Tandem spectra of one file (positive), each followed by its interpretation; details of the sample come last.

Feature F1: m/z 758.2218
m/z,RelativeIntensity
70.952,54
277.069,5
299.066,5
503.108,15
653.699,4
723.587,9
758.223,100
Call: Likely siloxane background ion. A better scan would help confirm this. Elutes at 26.9 min.

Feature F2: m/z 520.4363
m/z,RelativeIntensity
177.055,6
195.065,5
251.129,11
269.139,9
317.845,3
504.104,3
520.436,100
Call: Tentative composition C32H58NO4+. A better scan would help confirm this. Elutes at 27.1 min.
Peak assignments: m/z 177.055 C10H9O3+; m/z 195.065 C10H11O4+; m/z 251.129 C14H19O4+; m/z 520.436 precursor
Candidates for C32H54O4 [M+NH4]+, with the chance of each: Docosyl trans-ferulate, CCCCCCCCCCCCCCCCCCCCCCOC(=O)C=Cc1ccc(O)c(OC)c1 (0.21); something else (0.79)

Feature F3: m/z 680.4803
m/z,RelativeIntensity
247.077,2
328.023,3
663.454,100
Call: Tentatively Tris(2,4-di-tert-butylphenyl)phosphate, CC(C)(C)c1ccc(OP(=O)(Oc2ccc(C(C)(C)C)cc2C(C)(C)C)Oc2ccc(C(C)(C)C)cc2C(C)(C)C)c(C(C)(C)C)c1 (C42H63O4P, [M+NH4]+). A better scan would help confirm this. Elutes at 26.9 min.
Peak assignments: m/z 663.454 C42H64O4P+ (loss of NH3)
Candidates for C42H63O4P [M+NH4]+, with the chance of each: Tris(2,4-di-tert-butylphenyl)phosphate, CC(C)(C)c1ccc(OP(=O)(Oc2ccc(C(C)(C)C)cc2C(C)(C)C)Oc2ccc(C(C)(C)C)cc2C(C)(C)C)c(C(C)(C)C)c1 (0.67); something else (0.33)

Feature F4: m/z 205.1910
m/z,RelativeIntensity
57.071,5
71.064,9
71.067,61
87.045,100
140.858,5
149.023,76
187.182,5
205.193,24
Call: Fragments with one fitting formula: 57.071 C4H9+. No confident formula. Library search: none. Elutes at 27.1 min.

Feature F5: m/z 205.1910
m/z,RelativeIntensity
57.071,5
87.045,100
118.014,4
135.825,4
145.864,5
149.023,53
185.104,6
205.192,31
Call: Fragments with one fitting formula: 57.071 C4H9+. No confident formula. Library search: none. Elutes at 26.9 min.

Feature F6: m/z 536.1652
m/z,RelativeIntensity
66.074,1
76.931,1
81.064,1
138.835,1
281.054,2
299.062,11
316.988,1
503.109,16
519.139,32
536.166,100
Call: Likely siloxane background ion. A better scan would help confirm this. Elutes at 26.9 min.

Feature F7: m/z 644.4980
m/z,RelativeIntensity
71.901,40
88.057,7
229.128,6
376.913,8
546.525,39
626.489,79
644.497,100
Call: Likely the lipid CerP 36:2;O2 (C36H70NO6P, [M+H]+). A better scan would help confirm this. Elutes at 26.9 min.
Peak assignments: m/z 546.525 C36H68NO2+ (loss of H3PO4); m/z 626.489 C36H69NO5P+ (loss of H2O); m/z 644.497 precursor

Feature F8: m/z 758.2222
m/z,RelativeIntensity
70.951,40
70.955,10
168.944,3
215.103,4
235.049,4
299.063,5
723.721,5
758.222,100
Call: Likely siloxane background ion. A better scan would help confirm this. Elutes at 27.1 min.

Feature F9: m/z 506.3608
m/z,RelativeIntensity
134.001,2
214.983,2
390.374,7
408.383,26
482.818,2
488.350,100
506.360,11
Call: C26H53NO6P+; most likely C26H52NO6P as [M+H]+. No structure assigned. Class: Sphingolipids. Elutes at 26.9 min.
Peak assignments: m/z 408.383 C26H50NO2+ (loss of H3PO4); m/z 488.350 C26H51NO5P+ (loss of H2O); m/z 506.360 precursor

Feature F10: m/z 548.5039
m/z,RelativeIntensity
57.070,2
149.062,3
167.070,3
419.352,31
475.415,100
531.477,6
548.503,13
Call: Likely Irganox 1076, CCCCCCCCCCCCCCCCCCOC(=O)CCc1cc(C(C)(C)C)c(O)c(C(C)(C)C)c1 or a close isomer (C35H62O3, [M+NH4]+). Class: Fatty Acyls. Elutes at 27.1 min.
Peak assignments: m/z 419.352 C27H47O3+; m/z 475.415 C31H55O3+ (loss of C4H11N); m/z 531.477 C35H63O3+ (loss of NH3); m/z 548.503 precursor
Candidates for C35H62O3 [M+NH4]+, with the chance of each: Irganox 1076, CCCCCCCCCCCCCCCCCCOC(=O)CCc1cc(C(C)(C)C)c(O)c(C(C)(C)C)c1 (0.75); octadecyl 3-(2,3-ditert-butyl-4-hydroxyphenyl)propanoate, CCCCCCCCCCCCCCCCCCOC(=O)CCc1ccc(O)c(C(C)(C)C)c1C(C)(C)C (0.03); something else (0.22)

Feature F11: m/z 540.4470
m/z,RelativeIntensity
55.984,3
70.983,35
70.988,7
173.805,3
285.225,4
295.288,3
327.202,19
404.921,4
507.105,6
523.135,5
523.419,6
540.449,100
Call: Tentative composition C28H62NO8+. A better scan would help confirm this. Elutes at 27.0 min.

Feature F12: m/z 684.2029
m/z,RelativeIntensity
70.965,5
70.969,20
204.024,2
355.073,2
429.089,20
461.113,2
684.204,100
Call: Likely siloxane background ion. A better scan would help confirm this. Elutes at 26.8 min.

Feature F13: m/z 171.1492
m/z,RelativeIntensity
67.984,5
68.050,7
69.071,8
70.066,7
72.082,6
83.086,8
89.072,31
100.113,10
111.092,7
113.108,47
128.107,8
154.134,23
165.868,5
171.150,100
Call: C9H19N2O+; most likely C9H18N2O as [M+H]+. No structure assigned. Elutes at 27.1 min.
Peak assignments: m/z 68.050 C4H6N+; m/z 69.071 C5H9+; m/z 70.066 C4H8N+; m/z 72.082 C4H10N+ (loss of C5H9NO); m/z 83.086 C6H11+ (loss of C3H8N2O); m/z 89.072 C3H9N2O+ (loss of C6H10); m/z 100.113 C6H14N+ (loss of C3H5NO); m/z 111.092 C6H11N2+ (loss of C3H8O); m/z 113.108 C6H13N2+ (loss of C3H6O); m/z 128.107 C7H14NO+ (loss of C2H5N); m/z 171.150 precursor

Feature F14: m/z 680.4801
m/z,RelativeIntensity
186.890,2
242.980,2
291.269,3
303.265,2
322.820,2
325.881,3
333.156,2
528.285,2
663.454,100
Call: Tentatively Tris(2,4-di-tert-butylphenyl)phosphate, CC(C)(C)c1ccc(OP(=O)(Oc2ccc(C(C)(C)C)cc2C(C)(C)C)Oc2ccc(C(C)(C)C)cc2C(C)(C)C)c(C(C)(C)C)c1 (C42H63O4P, [M+NH4]+). A better scan would help confirm this. Elutes at 27.1 min.
Peak assignments: m/z 663.454 C42H64O4P+ (loss of NH3)
Candidates for C42H63O4P [M+NH4]+, with the chance of each: Tris(2,4-di-tert-butylphenyl)phosphate, CC(C)(C)c1ccc(OP(=O)(Oc2ccc(C(C)(C)C)cc2C(C)(C)C)Oc2ccc(C(C)(C)C)cc2C(C)(C)C)c(C(C)(C)C)c1 (0.65); something else (0.35)

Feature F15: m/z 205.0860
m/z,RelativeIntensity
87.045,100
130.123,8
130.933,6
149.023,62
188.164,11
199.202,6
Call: [M+H-H2O]+ of C12H14O4, probably Monobutyl phthalate, CCCCOC(=O)c1ccccc1C(=O)O. Elutes at 27.1 min.
Peak assignments: m/z 87.045 C4H7O2+; m/z 149.023 C8H5O3+ from *C(=O)c1ccccc1C(=O)O
Candidates for C12H14O4 [M+H-H2O]+, with the chance of each: Monobutyl phthalate, CCCCOC(=O)c1ccccc1C(=O)O (0.79); something else (0.21)

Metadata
Organism: Mus musculus
MS platform: Q Exactive
Run details: genotype: wild type; extract: chloroform lipid extract, 3x diluted; material: whole brain
Study: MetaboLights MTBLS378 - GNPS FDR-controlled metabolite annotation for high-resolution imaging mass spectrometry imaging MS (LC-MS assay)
Tags: GNPS Metabolomics MetaboLights
